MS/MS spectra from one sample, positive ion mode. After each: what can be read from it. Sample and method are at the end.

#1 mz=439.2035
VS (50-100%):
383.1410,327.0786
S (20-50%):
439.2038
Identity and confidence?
Ion C26H32O4P+, likely [M+H]+ of C26H31O4P; structure open. Confidence 0.78. RT 59.6 min.
Annotated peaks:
  439.2038: C26H32O4P+ (precursor)
  383.1410: C22H24O4P+
  327.0786: C18H16O4P+
Candidates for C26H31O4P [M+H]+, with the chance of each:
  bis(4-tert-butylphenyl) phenyl phosphate, CC(C)(C)c1ccc(OP(=O)(Oc2ccccc2)Oc2ccc(C(C)(C)C)cc2)cc1, p=0.30
  bis(2-tert-butylphenyl) phenyl phosphate, CC(C)(C)c1ccccc1OP(=O)(Oc1ccccc1)Oc1ccccc1C(C)(C)C, p=0.12
  (2,4-ditert-butylphenyl) diphenyl phosphate, CC(C)(C)c1ccc(OP(=O)(Oc2ccccc2)Oc2ccccc2)c(C(C)(C)C)c1, p=0.03
  not listed, p=0.55

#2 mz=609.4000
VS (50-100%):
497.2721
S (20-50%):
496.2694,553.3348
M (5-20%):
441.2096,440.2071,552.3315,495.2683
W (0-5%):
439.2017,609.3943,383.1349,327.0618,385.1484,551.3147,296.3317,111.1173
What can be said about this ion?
Best ion formula, uncertain: C38H56O4P+. What was isolated is the M+2 isotope of that ion. RT 59.6 min.

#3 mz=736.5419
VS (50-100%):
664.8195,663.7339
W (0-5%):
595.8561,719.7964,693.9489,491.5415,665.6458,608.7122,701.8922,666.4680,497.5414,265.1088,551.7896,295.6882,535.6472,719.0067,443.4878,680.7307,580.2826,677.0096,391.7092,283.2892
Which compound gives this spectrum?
Best ion formula, uncertain: C51H71NNaO+. This scan alone may not settle the call. Much of the strong signal is not assigned to this ion. RT 59.7 min.

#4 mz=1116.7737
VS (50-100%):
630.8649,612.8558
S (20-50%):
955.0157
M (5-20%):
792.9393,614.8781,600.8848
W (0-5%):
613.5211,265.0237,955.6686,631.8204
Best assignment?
Best ion formula, uncertain: C60H110NO17+. This scan alone may not settle the call. Much of the strong signal is not assigned to this ion. RT 59.8 min.

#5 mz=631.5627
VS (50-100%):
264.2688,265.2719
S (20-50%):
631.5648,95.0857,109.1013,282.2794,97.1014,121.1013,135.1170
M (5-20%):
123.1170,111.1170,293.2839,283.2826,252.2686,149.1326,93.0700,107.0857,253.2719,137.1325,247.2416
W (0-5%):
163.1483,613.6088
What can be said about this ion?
Reads as inorganic or metal-containing ion. This scan alone may not settle the call. Confidence 0.72. RT 59.9 min.

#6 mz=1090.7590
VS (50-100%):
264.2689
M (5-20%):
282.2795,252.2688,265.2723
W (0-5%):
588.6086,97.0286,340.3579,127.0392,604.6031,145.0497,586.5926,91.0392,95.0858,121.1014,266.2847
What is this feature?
Tentatively CCCCCCCCCCCCCC=CC(O)C(COC1OC(COC2OC(CO)C(OC3OC(CO)C(O)C(O)C3O)C(O)C2O)C(O)C(O)C1O)NC(=O)CCCCCCCCCCCCCCCCCCCCC or a related isomer (C58H109NO18, [M+H-H2O]+). Likely class: Sphingolipids. Confidence 0.53. RT 59.9 min.
Annotated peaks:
  282.2795: C18H36NO+
  264.2689: C18H34N+
  252.2688: C17H34N+
Candidates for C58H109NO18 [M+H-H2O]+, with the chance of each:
  CCCCCCCCCCCCCC=CC(O)C(COC1OC(CO)C(OC2OC(CO)C(OC3OC(CO)C(O)C(O)C3O)C(O)C2O)C(O)C1O)NC(=O)CCCCCCCCCCCCCCCCCCCCC, p=0.05
  CCCCCCCCCCCCCC=CC(O)C(COC1OC(COC2OC(CO)C(OC3OC(CO)C(O)C(O)C3O)C(O)C2O)C(O)C(O)C1O)NC(=O)CCCCCCCCCCCCCCCCCCCCC, p=0.05
  not listed, p=0.90

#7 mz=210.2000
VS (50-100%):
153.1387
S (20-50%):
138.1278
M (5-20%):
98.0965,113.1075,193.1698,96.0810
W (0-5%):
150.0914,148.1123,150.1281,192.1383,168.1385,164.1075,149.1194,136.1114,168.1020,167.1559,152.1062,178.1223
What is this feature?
Not annotated. RT 59.9 min.

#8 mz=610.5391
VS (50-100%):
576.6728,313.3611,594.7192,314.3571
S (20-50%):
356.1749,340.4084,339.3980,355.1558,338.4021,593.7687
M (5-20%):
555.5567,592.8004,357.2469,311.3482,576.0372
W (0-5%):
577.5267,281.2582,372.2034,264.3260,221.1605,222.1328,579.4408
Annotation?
Reads as siloxane background ion. This scan alone may not settle the call. Confidence 0.91. RT 60.3 min.

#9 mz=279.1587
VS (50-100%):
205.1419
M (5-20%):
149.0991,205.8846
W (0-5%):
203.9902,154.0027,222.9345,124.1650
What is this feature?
Ion formula C16H23O4+; adduct and structure open. This scan alone may not settle the call. RT 60.3 min.

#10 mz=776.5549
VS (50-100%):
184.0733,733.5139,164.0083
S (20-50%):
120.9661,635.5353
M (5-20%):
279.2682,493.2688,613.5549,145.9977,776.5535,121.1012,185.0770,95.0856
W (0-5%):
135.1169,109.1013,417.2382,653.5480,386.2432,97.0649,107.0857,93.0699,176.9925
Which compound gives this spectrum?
Best ion formula, uncertain: C43H80NNaO7P+. Confidence 0.54. RT 60.3 min.
Annotated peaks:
  776.5535: C43H80NNaO7P+ (precursor)
  733.5139: C41H75NaO7P+
  635.5353: C41H72NaO3+
  493.2688: C25H43NaO6P+
  164.0083: C2H8NNaO4P+
  145.9977: C2H6NNaO3P+
  135.1169: C10H15+
  121.1012: C9H13+
  109.1013: C8H13+
  95.0856: C7H11+

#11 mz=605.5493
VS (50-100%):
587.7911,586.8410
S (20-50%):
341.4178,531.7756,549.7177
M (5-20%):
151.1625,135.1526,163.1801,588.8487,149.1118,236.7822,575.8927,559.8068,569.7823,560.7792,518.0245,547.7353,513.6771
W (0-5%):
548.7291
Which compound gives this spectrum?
Ion formula C39H73O4+; adduct and structure open. This scan alone may not settle the call. RT 60.3 min.

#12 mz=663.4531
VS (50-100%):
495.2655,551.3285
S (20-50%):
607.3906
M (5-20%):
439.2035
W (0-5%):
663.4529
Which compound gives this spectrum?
Likely Tris(2,4-di-tert-butylphenyl)phosphate, CC(C)(C)c1ccc(OP(=O)(Oc2ccc(C(C)(C)C)cc2C(C)(C)C)Oc2ccc(C(C)(C)C)cc2C(C)(C)C)c(C(C)(C)C)c1 (C42H63O4P, [M+H]+). Likely class: Organic phosphoric acids and derivatives. Confidence 0.80. RT 60.3 min.
Annotated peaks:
  663.4529: C42H64O4P+ (precursor)
  607.3906: C38H56O4P+
  551.3285: C34H48O4P+
  495.2655: C30H40O4P+
  439.2035: C26H32O4P+
Candidates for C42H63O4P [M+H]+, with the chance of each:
  Tris(2,4-di-tert-butylphenyl)phosphate, CC(C)(C)c1ccc(OP(=O)(Oc2ccc(C(C)(C)C)cc2C(C)(C)C)Oc2ccc(C(C)(C)C)cc2C(C)(C)C)c(C(C)(C)C)c1, p=0.80
  tris(3,5-ditert-butylphenyl) phosphate, CC(C)(C)c1cc(OP(=O)(Oc2cc(C(C)(C)C)cc(C(C)(C)C)c2)Oc2cc(C(C)(C)C)cc(C(C)(C)C)c2)cc(C(C)(C)C)c1, p=0.04
  not listed, p=0.16

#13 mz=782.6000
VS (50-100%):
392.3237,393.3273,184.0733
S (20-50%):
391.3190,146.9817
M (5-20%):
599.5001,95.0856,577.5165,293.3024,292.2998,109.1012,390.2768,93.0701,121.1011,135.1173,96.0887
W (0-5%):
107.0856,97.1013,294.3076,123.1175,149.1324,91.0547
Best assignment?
Low-mass fragments fit 135.1173 C10H15+, 121.1011 C9H13+, 109.1012 C8H13+, 95.0856 C7H11+, 93.0701 C7H9+. RT 60.4 min.

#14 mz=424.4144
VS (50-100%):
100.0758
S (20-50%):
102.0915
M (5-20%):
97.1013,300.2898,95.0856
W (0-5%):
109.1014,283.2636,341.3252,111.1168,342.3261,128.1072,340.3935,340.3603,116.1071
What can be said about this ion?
Ion C27H54NO2+, likely [M+H]+ of C27H53NO2; structure open. Confidence 0.76. RT 60.4 min.
Annotated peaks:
  300.2898: C18H38NO2+
  102.0915: C5H12NO+
  100.0758: C5H10NO+
  97.1013: C7H13+
  95.0856: C7H11+

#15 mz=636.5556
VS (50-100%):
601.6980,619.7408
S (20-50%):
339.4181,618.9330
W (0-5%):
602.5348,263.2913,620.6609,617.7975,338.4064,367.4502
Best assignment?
Ion formula C39H74NO5+; adduct and structure open. This scan alone may not settle the call. Much of the strong signal is not assigned to this ion. RT 60.5 min.

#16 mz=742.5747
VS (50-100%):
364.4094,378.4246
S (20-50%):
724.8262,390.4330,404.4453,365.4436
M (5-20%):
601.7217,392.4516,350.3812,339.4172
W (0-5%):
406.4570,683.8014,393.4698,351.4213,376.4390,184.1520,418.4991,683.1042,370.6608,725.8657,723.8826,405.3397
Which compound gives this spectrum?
Best ion formula, uncertain: C42H81NO7P+. Confidence 0.56. RT 60.5 min.

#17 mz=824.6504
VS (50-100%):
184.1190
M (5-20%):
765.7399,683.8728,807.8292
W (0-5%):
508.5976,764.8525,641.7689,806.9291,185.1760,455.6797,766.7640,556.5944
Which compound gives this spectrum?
Best ion formula, uncertain: C48H91NO7P+. This scan alone may not settle the call. Much of the strong signal is not assigned to this ion. RT 60.5 min.

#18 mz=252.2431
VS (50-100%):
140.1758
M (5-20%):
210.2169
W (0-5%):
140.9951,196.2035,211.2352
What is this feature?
Ion formula C15H30N3+; adduct and structure open. This scan alone may not settle the call. Much of the strong signal is not assigned to this ion. RT 60.5 min.

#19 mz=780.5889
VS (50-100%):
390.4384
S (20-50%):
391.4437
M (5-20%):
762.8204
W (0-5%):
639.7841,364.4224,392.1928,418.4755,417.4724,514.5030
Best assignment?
Best ion formula, uncertain: C45H83NO7P+. Much of the strong signal is not assigned to this ion. RT 60.6 min.

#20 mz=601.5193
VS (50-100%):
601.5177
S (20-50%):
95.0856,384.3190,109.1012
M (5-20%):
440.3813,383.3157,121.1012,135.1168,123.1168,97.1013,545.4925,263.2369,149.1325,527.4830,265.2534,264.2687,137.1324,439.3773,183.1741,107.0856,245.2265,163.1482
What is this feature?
Best ion formula, uncertain: C35H70NO6+. RT 60.6 min.

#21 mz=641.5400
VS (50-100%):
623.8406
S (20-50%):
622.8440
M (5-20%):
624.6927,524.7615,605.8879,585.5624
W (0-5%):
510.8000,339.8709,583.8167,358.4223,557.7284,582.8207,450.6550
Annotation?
Best ion formula, uncertain: C37H73N2O6+. Another ion of the same compound would help confirm this. RT 60.6 min.

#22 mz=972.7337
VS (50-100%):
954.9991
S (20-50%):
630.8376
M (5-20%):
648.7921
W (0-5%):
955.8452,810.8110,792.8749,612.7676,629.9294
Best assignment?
Ion formula C54H102NO13+; adduct and structure open. This scan alone may not settle the call. Much of the strong signal is not assigned to this ion. RT 60.7 min.

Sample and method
Organism or sample type: Homo sapiens
MS platform: LTQ Orbitrap Velos
Sample: material: primary human airway epithelial cells; time: 36 h; method: lipidomics LC-MS/MS positive mode, HSS T3 column, LTQ Orbitrap Velos; treatment: icMERS-CoV infection
Project: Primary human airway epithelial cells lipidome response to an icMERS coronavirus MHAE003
